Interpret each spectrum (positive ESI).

{"Title": "S1", "PrecursorMz": 318.2993, "PrecursorCharge": "1+", "Mz": [318.2988, 256.2625, 89.0595, 300.2914, 297.2433, 208.1646, 98.0592, 88.0748, 132.1017, 302.8302, 258.2672, 209.1178, 285.2550, 230.2020], "intensity": [100, 99, 16, 13, 12, 11, 11, 8, 8, 7, 6, 6, 6, 4], "assignment": ["C18H40NO3+ (precursor)", "C16H34NO+ loss of C2H6O2", "", "", "", "", "C5H8NO+", "C4H10NO+", "C6H14NO2+ loss of C12H26O", "", "", "", "", ""]}
Call: Best ion formula, uncertain: C18H40NO3+. Likely class: Organonitrogen compounds. Confidence 0.87. RT 5.9 min.

{"Title": "S2", "PrecursorMz": 256.2626, "PrecursorCharge": "1+", "Mz": [91.0533, 55.0541, 55.0176, 72.0448, 57.0695, 55.9333, 79.0506, 54.9386], "intensity": [100, 88, 65, 44, 41, 40, 36, 22], "assignment": ["", "C4H7+", "C3H3O+", "C3H6NO+ loss of C13H28", "C4H9+ loss of C12H25NO", "", "", ""]}
Call: C16H34NO+; most likely C16H33NO as [M+H]+. No structure assigned. This scan alone may not settle the call. Confidence 0.71. RT 5.9 min.
Chance of each structure for C16H33NO [M+H]+: Palmitamide, CCCCCCCCCCCCCCCC(N)=O 0.17 | other 0.83

{"Title": "S3", "PrecursorMz": 609.3388, "PrecursorCharge": "1+", "Mz": [133.1002, 208.1154, 113.0956, 89.0596, 113.0538, 159.1159, 339.2133, 207.1173, 223.1082, 91.0522, 171.1133, 132.0316, 177.1277, 173.0965], "intensity": [100, 93, 85, 83, 77, 70, 70, 64, 61, 61, 59, 55, 51, 48], "assignment": ["C10H13+", "", "C7H13O+", "", "", "C12H15+", "C17H32NaO5+", "C16H15+", "C14H16NaO+", "", "", "", "C12H17O+", "C12H13O+"]}
Call: Best ion formula, uncertain: C34H50NaO8+. This scan alone may not settle the call. Confidence 0.79. RT 6.0 min.

{"Title": "S4", "PrecursorMz": 672.5231, "PrecursorCharge": "1+", "Mz": [89.0595, 133.0843, 177.1109, 73.0636, 57.0687, 146.0918, 134.0879, 149.0968, 204.0089, 87.0425, 329.1823, 117.0892, 105.0688, 149.9719], "intensity": [100, 41, 18, 9, 8, 8, 7, 5, 5, 4, 4, 4, 3, 3], "assignment": ["C4H9O2+", "", "", "", "", "", "", "C10H13O+", "", "", "", "", "", ""]}
Call: Tentatively CCCCCCCCCCCOCC(C)OCC(C)OCC(C)OCCOCCOCCOCCOCCOCCOCCO or a related isomer (C34H70O11, [M+NH4]+). Likely class: Organooxygen compounds. This scan alone may not settle the call. Confidence 0.50. RT 6.0 min.
Chance of each structure for C34H70O11 [M+NH4]+: CCCCCCCCCCCCCCOCCOCCOCCOCCOCCOCCOCCOCCOCCOCCO 0.12 | CCCCCCCCCCCOCC(C)OCC(C)OCC(C)OCCOCCOCCOCCOCCOCCOCCO 0.03 | CCCCCCCCCCCCOCC(C)OCC(C)OCCOCCOCCOCCOCCOCCOCCOCCO (in silico) 0.03 | other 0.82

{"Title": "S5", "PrecursorMz": 609.3388, "PrecursorCharge": "1+", "Mz": [609.3387, 89.0595, 80.0535, 195.1168, 254.0965, 173.0910, 147.0799, 256.0951, 151.0717, 237.1618, 232.1210, 95.0864, 79.0534, 199.1249], "intensity": [100, 7, 3, 3, 3, 2, 2, 2, 2, 2, 2, 2, 2, 2], "assignment": ["C34H50NaO8+ (precursor)", "", "", "C15H15+", "", "", "C10H11O+", "C12H16O6+•", "", "", "", "C7H11+", "C6H7+", ""]}
Call: Best ion formula, uncertain: C34H50NaO8+. Confidence 0.63. RT 6.0 min.

{"Title": "S6", "PrecursorMz": 609.3388, "PrecursorCharge": "1+", "Mz": [57.0692, 79.0543, 165.9021, 462.1982, 83.0493, 187.1478, 267.0992, 89.0620, 89.0463, 121.0650, 609.3417, 73.0270, 69.0332, 206.1041], "intensity": [100, 87, 84, 68, 59, 54, 53, 49, 48, 42, 41, 40, 40, 39], "assignment": ["C4H9+", "C6H7+", "", "", "C5H7O+", "C14H19+", "C15H16NaO3+", "", "", "C8H9O+", "C34H50NaO8+ (precursor)", "", "C4H5O+", ""]}
Call: Best ion formula, uncertain: C34H50NaO8+. This scan alone may not settle the call. Confidence 0.73. RT 5.9 min.

{"Title": "S7", "PrecursorMz": 274.2734, "PrecursorCharge": "1+", "Mz": [57.0691, 70.0650, 102.0895, 201.0866, 51.9390, 84.9578, 59.0488, 102.9630, 172.1114, 114.0907, 243.1139], "intensity": [100, 69, 23, 21, 18, 15, 13, 12, 12, 11, 11], "assignment": ["C4H9+", "C4H8N+", "", "", "", "", "C3H7O+", "", "", "C6H12NO+ loss of C10H24O", ""]}
Call: Tentatively Lauryldiethanolamine, CCCCCCCCCCCCN(CCO)CCO or a related isomer (C16H35NO2, [M+H]+). Likely class: Fatty Acyls. Confidence 0.59. RT 5.8 min.
Chance of each structure: Lauryldiethanolamine, CCCCCCCCCCCCN(CCO)CCO as [M+H]+ 0.59 | Ethyl myristate, CCCCCCCCCCCCCC(=O)OCC as [M+NH4]+ 0.05 | other 0.36

{"Title": "S8", "PrecursorMz": 274.2734, "PrecursorCharge": "1+", "Mz": [274.2729, 212.2362, 57.0707, 106.0855, 70.0655, 58.0739, 73.0267, 213.2372, 257.2694, 256.2625, 147.1134, 258.8945, 245.0594, 184.1288], "intensity": [100, 28, 10, 10, 10, 8, 6, 5, 5, 5, 5, 5, 4, 3], "assignment": ["C16H36NO2+ (precursor)", "C14H30N+ loss of C2H6O2", "C4H9+", "C4H12NO2+ loss of C12H24", "C4H8N+", "", "", "", "", "C16H34NO+ loss of H2O", "", "", "", ""]}
Call: The ion is C16H36NO2+. Confidence 0.95. RT 5.9 min.
Chance of each structure: Palmitic acid, CCCCCCCCCCCCCCCC(=O)O as [M+NH4]+ 0.23 | Lauryldiethanolamine, CCCCCCCCCCCCN(CCO)CCO as [M+H]+ 0.05 | other 0.72

{"Title": "S9", "PrecursorMz": 609.3388, "PrecursorCharge": "1+", "Mz": [119.0860, 124.0748, 77.0379, 177.1273, 540.4528, 156.0928, 152.0600, 81.0693, 170.1054, 185.0967, 319.1467, 161.0957, 260.1471, 312.1846], "intensity": [100, 84, 82, 71, 68, 58, 58, 51, 50, 49, 46, 44, 41, 41], "assignment": ["C9H11+", "", "C6H5+", "C12H17O+", "", "C12H12+•", "", "C6H9+", "", "C13H13O+", "", "C11H13O+", "", ""]}
Call: Best ion formula, uncertain: C34H50NaO8+. This scan alone may not settle the call. Confidence 0.78. RT 6.1 min.

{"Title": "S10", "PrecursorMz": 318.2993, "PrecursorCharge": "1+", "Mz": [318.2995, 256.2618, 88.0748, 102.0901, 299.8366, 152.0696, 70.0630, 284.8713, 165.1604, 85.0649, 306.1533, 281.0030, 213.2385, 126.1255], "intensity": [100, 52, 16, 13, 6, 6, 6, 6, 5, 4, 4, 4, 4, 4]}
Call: The ion is C18H40NO3+. This scan alone may not settle the call. RT 5.9 min.

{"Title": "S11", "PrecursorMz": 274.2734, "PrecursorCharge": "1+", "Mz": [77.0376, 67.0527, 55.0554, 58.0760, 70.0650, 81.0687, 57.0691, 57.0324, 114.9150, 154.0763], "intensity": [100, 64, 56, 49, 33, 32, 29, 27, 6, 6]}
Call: The ion is C16H36NO2+. This scan alone may not settle the call. RT 6.0 min.

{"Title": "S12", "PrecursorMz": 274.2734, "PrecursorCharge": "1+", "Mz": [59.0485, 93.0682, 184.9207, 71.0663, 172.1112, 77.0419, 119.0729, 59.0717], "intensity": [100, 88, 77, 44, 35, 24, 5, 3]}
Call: Best ion formula, uncertain: C16H36NO2+. Much of the strong signal is not assigned to this ion. RT 6.1 min.

{"Title": "S13", "PrecursorMz": 256.2626, "PrecursorCharge": "1+", "Mz": [57.0706, 71.0487, 199.0988, 167.8600, 67.0545, 107.0829, 57.0329, 72.0441, 70.0654, 106.9486, 120.8737, 55.0526, 69.0678, 147.1172], "intensity": [100, 46, 41, 36, 30, 29, 21, 21, 15, 14, 14, 5, 5, 3], "assignment": ["C4H9+ loss of C12H25NO", "C4H7O+ loss of C12H27N", "", "", "C5H7+ loss of C11H27NO", "", "C3H5O+ loss of C13H29N", "C3H6NO+ loss of C13H28", "C4H8N+ loss of C12H26O", "", "", "", "", ""]}
Call: C16H34NO+; most likely C16H33NO as [M+H]+. No structure assigned. Confidence 0.87. RT 5.9 min.

{"Title": "S14", "PrecursorMz": 628.4977, "PrecursorCharge": "1+", "Mz": [415.2527, 133.0849, 89.0596, 177.1112, 416.2560, 628.4962, 221.1396, 87.0429, 134.0875, 175.0955, 327.2014, 85.1010, 417.2594, 329.3020], "intensity": [100, 82, 74, 42, 29, 26, 11, 9, 8, 7, 6, 5, 5, 4], "assignment": ["C18H39O10+", "C6H13O3+", "C4H9O2+", "C8H17O4+", "", "C32H70NO10+ (precursor)", "", "", "", "C8H15O4+", "C14H31O8+", "C6H13+", "", ""]}
Call: C32H70NO10+; most likely C32H66O10 as [M+NH4]+. No structure assigned. Likely class: Organooxygen compounds. Confidence 0.76. RT 6.0 min.
Chance of each structure for C32H66O10 [M+NH4]+: CCCCCCCCCCCCCCOCCOCCOCCOCCOCCOCCOCCOCCOCCO 0.29 | CCCCCCCCCCCCC(C)OCCOCCOCCOCCOCCOCCOCCOCCOCCO (in silico) 0.04 | other 0.67

{"Title": "S15", "PrecursorMz": 672.5231, "PrecursorCharge": "1+", "Mz": [459.2785, 89.0593, 672.5212, 133.0854, 460.2812, 177.1102, 221.1360, 371.2314, 655.5005, 452.1864, 461.2792, 131.0442, 90.0626, 71.0839], "intensity": [100, 71, 49, 47, 38, 32, 28, 12, 9, 8, 8, 8, 8, 7], "assignment": ["C20H43O11+", "C4H9O2+", "C34H74NO11+ (precursor)", "C6H13O3+", "", "", "", "", "C34H71O11+ loss of NH3", "", "", "", "", ""]}
Call: Tentatively CCCCCCCCCCCOCC(C)OCC(C)OCC(C)OCCOCCOCCOCCOCCOCCOCCO or a related isomer (C34H70O11, [M+NH4]+). Likely class: Organooxygen compounds. This scan alone may not settle the call. Confidence 0.50. RT 6.0 min.
Chance of each structure for C34H70O11 [M+NH4]+: CCCCCCCCCCCCCCOCCOCCOCCOCCOCCOCCOCCOCCOCCOCCO 0.12 | CCCCCCCCCCCOCC(C)OCC(C)OCC(C)OCCOCCOCCOCCOCCOCCOCCO 0.03 | CCCCCCCCCCCCOCC(C)OCC(C)OCCOCCOCCOCCOCCOCCOCCOCCO (in silico) 0.03 | other 0.82

{"Title": "S16", "PrecursorMz": 604.3832, "PrecursorCharge": "1+", "Mz": [177.1268, 87.0436, 178.1296, 207.1013, 163.0739, 263.1635, 121.0636, 219.1370, 208.1018, 264.1663, 122.0682, 220.1428, 88.0465, 189.0868], "intensity": [100, 41, 26, 18, 18, 16, 14, 6, 4, 4, 3, 3, 2, 2], "assignment": ["C12H17O+", "C4H7O2+", "", "C12H15O3+", "", "C16H23O3+", "", "C14H19O2+", "", "", "", "", "", ""]}
Call: Tentatively Cc1cc(CCC(=O)OCCOCCOCCOC(=O)CCc2cc(C)c(O)c(C(C)(C)C)c2)cc(C(C)(C)C)c1O or a related isomer (C34H50O8, [M+NH4]+). This scan alone may not settle the call. Confidence 0.68. RT 5.9 min.
Chance of each structure for C34H50O8 [M+NH4]+: Cc1cc(CCC(=O)OCCOCCOCCOC(=O)CCc2cc(C)c(O)c(C(C)(C)C)c2)cc(C(C)(C)C)c1O 0.42 | Cc1cc(O)c(C(C)(C)C)cc1CCC(=O)OCCOCCOCCOC(=O)CCc1cc(C(C)(C)C)c(O)cc1C 0.03 | other 0.55

{"Title": "S17", "PrecursorMz": 609.3388, "PrecursorCharge": "1+", "Mz": [609.3392, 89.0586, 133.0858, 191.1409, 97.1007, 175.0948, 243.0790, 593.3045, 311.2004], "intensity": [100, 2, 1, 1, 1, 1, 1, 1, 1], "assignment": ["C34H50NaO8+ (precursor)", "", "", "C11H20NaO+", "C7H13+", "", "", "", "C21H27O2+"]}
Call: Best ion formula, uncertain: C34H50NaO8+. This scan alone may not settle the call. Confidence 0.76. RT 5.9 min.

{"Title": "S18", "PrecursorMz": 609.3388, "PrecursorCharge": "1+", "Mz": [609.3379, 89.0595, 119.0853, 57.0683, 302.1649, 111.0787, 231.1141, 155.0872, 221.1295, 144.0973, 133.0825, 275.1772, 374.1997, 83.0486], "intensity": [100, 4, 2, 2, 2, 2, 2, 1, 1, 1, 1, 1, 1, 1], "assignment": ["C34H50NaO8+ (precursor)", "", "C9H11+", "", "", "C5H12NaO+", "", "", "", "", "", "", "", "C5H7O+"]}
Call: Best ion formula, uncertain: C34H50NaO8+. Confidence 0.60. RT 6.0 min.

{"Title": "S19", "PrecursorMz": 584.4722, "PrecursorCharge": "1+", "Mz": [133.0848, 89.0593, 371.2266, 177.1115, 372.2283, 134.0878, 584.4695, 283.1740, 567.4391, 221.1376, 217.1194, 239.1478, 373.2282, 353.2174], "intensity": [100, 88, 85, 51, 27, 13, 11, 6, 4, 3, 3, 3, 3, 2], "assignment": ["", "C4H9O2+", "C16H35O9+", "C8H17O4+", "", "", "C30H66NO9+ (precursor)", "C12H27O7+", "", "", "", "", "", ""]}
Call: The ion is C30H66NO9+. Likely class: Organooxygen compounds. Confidence 0.97. RT 6.1 min.

{"Title": "S20", "PrecursorMz": 274.2734, "PrecursorCharge": "1+", "Mz": [68.0487, 53.0391, 132.9957, 180.9176, 77.0393, 79.0547, 116.0555, 76.9269, 70.0648, 88.0748, 53.0619], "intensity": [100, 57, 57, 33, 29, 26, 18, 16, 15, 5, 2], "assignment": ["C4H6N+", "C4H5+", "", "", "", "C6H7+ loss of C10H29NO2", "", "", "C4H8N+", "C4H10NO+ loss of C12H26O", ""]}
Call: Best ion formula, uncertain: C16H36NO2+. This scan alone may not settle the call. Confidence 0.82. RT 6.0 min.
Chance of each structure: Palmitic acid, CCCCCCCCCCCCCCCC(=O)O as [M+NH4]+ 0.22 | Lauryldiethanolamine, CCCCCCCCCCCCN(CCO)CCO as [M+H]+ 0.06 | other 0.72

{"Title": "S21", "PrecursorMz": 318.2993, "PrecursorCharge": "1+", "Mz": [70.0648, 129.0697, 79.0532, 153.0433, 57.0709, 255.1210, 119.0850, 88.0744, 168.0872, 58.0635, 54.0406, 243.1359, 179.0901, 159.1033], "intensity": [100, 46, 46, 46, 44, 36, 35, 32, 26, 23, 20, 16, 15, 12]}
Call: The ion is C18H40NO3+. RT 5.8 min.

{"Title": "S22", "PrecursorMz": 760.5770, "PrecursorCharge": "1+", "Mz": [89.0598, 133.0845, 57.0693, 55.0538, 73.0636, 85.1007, 449.2142, 87.0981, 354.8968, 635.6725, 561.3156, 161.1345, 177.1268, 521.2815], "intensity": [100, 43, 34, 26, 20, 19, 15, 14, 13, 7, 6, 5, 5, 5], "assignment": ["C4H9O2+", "", "C4H9+", "C4H7+", "", "C6H13+", "", "", "", "", "", "", "C12H17O+", ""]}
Call: Tentatively CCCCCCCCCCCCCCOCCOCCOCCOCCOCCOCCOCCOCCOCCOCCOCCOCCO or a related isomer (C38H78O13, [M+NH4]+). Confidence 0.52. RT 5.9 min.
Chance of each structure for C38H78O13 [M+NH4]+: CCCCCCCCCCCCCCOCCOCCOCCOCCOCCOCCOCCOCCOCCOCCOCCOCCO 0.17 | other 0.83

{"Title": "S23", "PrecursorMz": 256.2626, "PrecursorCharge": "1+", "Mz": [57.0695, 56.0495, 58.0758, 72.0422, 79.0537, 102.0903, 57.0330, 182.9276, 55.0531, 89.0777, 74.0596, 93.0680, 82.0649, 95.0840], "intensity": [100, 31, 23, 23, 20, 20, 19, 18, 16, 16, 15, 14, 14, 13], "assignment": ["C4H9+ loss of C12H25NO", "C3H6N+", "", "", "C6H7+ loss of C10H27NO", "C5H12NO+ loss of C11H22", "C3H5O+ loss of C13H29N", "", "", "", "C3H8NO+ loss of C13H26", "", "C5H8N+ loss of C11H26O", ""]}
Call: C16H34NO+; most likely C16H33NO as [M+H]+. No structure assigned. Confidence 0.79. RT 5.9 min.
Chance of each structure for C16H33NO [M+H]+: Palmitamide, CCCCCCCCCCCCCCCC(N)=O 0.13 | other 0.87

{"Title": "S24", "PrecursorMz": 274.2734, "PrecursorCharge": "1+", "Mz": [57.0691, 70.0649, 59.0466, 87.0410, 74.0595, 108.0788, 188.1461, 56.0494, 244.1314, 130.0780], "intensity": [100, 88, 45, 43, 41, 30, 19, 17, 10, 3], "assignment": ["C4H9+", "C4H8N+", "", "", "C3H8NO+", "", "", "C3H6N+", "", ""]}
Call: Tentatively Lauryldiethanolamine, CCCCCCCCCCCCN(CCO)CCO or a related isomer (C16H35NO2, [M+H]+). Confidence 0.52. RT 6.0 min.
Chance of each structure: Lauryldiethanolamine, CCCCCCCCCCCCN(CCO)CCO as [M+H]+ 0.52 | Ethyl myristate, CCCCCCCCCCCCCC(=O)OCC as [M+NH4]+ 0.08 | other 0.40

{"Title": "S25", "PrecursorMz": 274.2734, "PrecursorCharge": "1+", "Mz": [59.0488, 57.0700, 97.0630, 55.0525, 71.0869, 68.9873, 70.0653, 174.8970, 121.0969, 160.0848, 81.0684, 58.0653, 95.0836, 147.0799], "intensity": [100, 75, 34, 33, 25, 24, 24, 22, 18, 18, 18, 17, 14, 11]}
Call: The ion is C16H36NO2+. RT 5.9 min.

{"Title": "S26", "PrecursorMz": 604.3832, "PrecursorCharge": "1+", "Mz": [177.1265, 121.0643, 163.0747, 87.0439, 161.0960, 178.1305, 219.1366, 164.0793, 103.0377, 91.0537, 162.0986], "intensity": [100, 34, 34, 27, 20, 12, 6, 3, 3, 2, 2], "assignment": ["C12H17O+ (piece *Cc1cc(C)c(O)c(C(C)(C)C)c1)", "C8H9O+", "C10H11O2+", "C4H7O2+", "C11H13O+", "", "", "", "", "", ""]}
Call: Likely Cc1cc(CCC(=O)OCCOCCOCCOC(=O)CCc2cc(C)c(O)c(C(C)(C)C)c2)cc(C(C)(C)C)c1O (C34H50O8, [M+NH4]+). Confidence 0.72. RT 6.0 min.
Chance of each structure for C34H50O8 [M+NH4]+: Cc1cc(CCC(=O)OCCOCCOCCOC(=O)CCc2cc(C)c(O)c(C(C)(C)C)c2)cc(C(C)(C)C)c1O 0.72 | Cc1cc(CCC(=O)OCCOCCOCCOC(=O)CCc2cc(C)c(O)c(C(C)(C)C)c2)cc(CC(C)C)c1O 0.03 | other 0.25

{"Title": "S27", "PrecursorMz": 274.2734, "PrecursorCharge": "1+", "Mz": [274.2743, 212.2365, 106.0863, 59.0497, 71.0854, 87.0446, 256.2669, 238.8858, 231.8645, 57.0698, 230.1395, 249.1632, 123.0807, 138.1295], "intensity": [100, 27, 23, 14, 11, 9, 8, 6, 5, 5, 5, 4, 4, 4], "assignment": ["C16H36NO2+ (precursor)", "C14H30N+ loss of C2H6O2", "C4H12NO2+ loss of C12H24", "C3H7O+", "C5H11+", "C4H7O2+ loss of C12H29N", "", "", "", "C4H9+", "", "", "", ""]}
Call: C16H36NO2+; most likely C16H35NO2 as [M+H]+. No structure assigned. Confidence 0.87. RT 5.9 min.
Chance of each structure for C16H35NO2 [M+H]+: Lauryldiethanolamine, CCCCCCCCCCCCN(CCO)CCO 0.22 | other 0.78

{"Title": "S28", "PrecursorMz": 318.2993, "PrecursorCharge": "1+", "Mz": [318.2996, 256.2622, 84.0795, 86.0326, 244.8634, 73.0282, 102.0922, 88.0752, 257.2666, 274.1536, 127.0759, 57.0689, 274.2686, 81.0700], "intensity": [100, 58, 10, 9, 9, 9, 9, 9, 8, 6, 4, 4, 4, 4], "assignment": ["C18H40NO3+ (precursor)", "C16H34NO+ loss of C2H6O2", "", "", "", "C3H5O2+", "C5H12NO+", "C4H10NO+", "", "", "C7H11O2+ loss of C11H29NO", "C4H9+", "", "C6H9+"]}
Call: C18H40NO3+; most likely C18H39NO3 as [M+H]+. No structure assigned. Likely class: Organonitrogen compounds. Confidence 0.79. RT 5.8 min.

{"Title": "S29", "PrecursorMz": 628.4977, "PrecursorCharge": "1+", "Mz": [89.0594, 57.0701, 71.0842, 69.0695, 87.0430, 90.0628, 91.0751, 72.0888, 73.0657, 133.0850, 135.0996, 84.9573, 141.0702, 125.0592], "intensity": [100, 24, 15, 10, 10, 10, 10, 10, 8, 7, 6, 6, 6, 6], "assignment": ["C4H9O2+", "C4H9+", "", "C5H9+", "C4H7O2+", "", "C4H11O2+", "", "C4H9O+", "C6H13O3+", "", "", "C11H9+", "C7H9O2+"]}
Call: C32H70NO10+; most likely C32H66O10 as [M+NH4]+. No structure assigned. This scan alone may not settle the call. Confidence 0.76. RT 6.1 min.
Chance of each structure for C32H66O10 [M+NH4]+: CCCCCCCCCCCCCCOCCOCCOCCOCCOCCOCCOCCOCCOCCO 0.30 | CCCCCCCOCCOCCOCCOCCOCCOCCOCCOCCOCCOCCCCCCC 0.09 | CCCCCCCCCCCCOCCCCOCCOCCOCCOCCOCCOCCOCCOCCO 0.04 | CCCCCCCCCCCCOCC(CC)OCCOCCOCCOCCOCCOCCOCCOCCO 0.04 | other 0.53

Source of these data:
Source: Tunicata
Instrument: 6545 Q-TOF LC/MS
Preparation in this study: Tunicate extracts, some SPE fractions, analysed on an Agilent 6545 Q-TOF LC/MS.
Material: tunicate
Method: Agilent 6545 Q-TOF LC/MS
Title: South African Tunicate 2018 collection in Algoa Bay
